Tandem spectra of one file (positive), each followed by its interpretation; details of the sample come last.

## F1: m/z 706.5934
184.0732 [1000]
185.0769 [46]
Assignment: Lipid SM 34:0;O2 (C39H81N2O6P, [M+H]+); chains and positions are not fixed. The selected precursor is its M+1 isotope peak. The spectrum may be mixed. Observed at 7.1 min. Collision energy 23.

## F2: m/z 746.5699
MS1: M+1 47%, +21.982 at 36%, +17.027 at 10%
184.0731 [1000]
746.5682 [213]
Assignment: Ion C41H81NO8P+, likely [M+H]+ of C41H80NO8P; structure open. Likely class: Glycerophospholipids. Observed at 7.2 min. Collision energy 23.

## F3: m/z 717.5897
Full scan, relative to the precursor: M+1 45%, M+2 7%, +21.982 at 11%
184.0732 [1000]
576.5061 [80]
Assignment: Ion C40H82N2O6P+, likely [M+H]+ of C40H81N2O6P; structure open. Likely class: Sphingolipids. Observed at 7.2 min. Collision energy 23.

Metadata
Organism or sample type: Homo sapiens
Instrument: Thermo Orbitrap Exploris 240
This injection: material: cultured fibroblast cells; strain: HFF-hTERT fibroblasts; time: 48 hours post infection; treatment: HCMV infection (TB40/E-GFP); chromatography: Reversed phase; Phenomenex Kinetex C18 (100 x 2.1mm,2.6um); sample source: Primary human fibroblast cells (HFF)
Study: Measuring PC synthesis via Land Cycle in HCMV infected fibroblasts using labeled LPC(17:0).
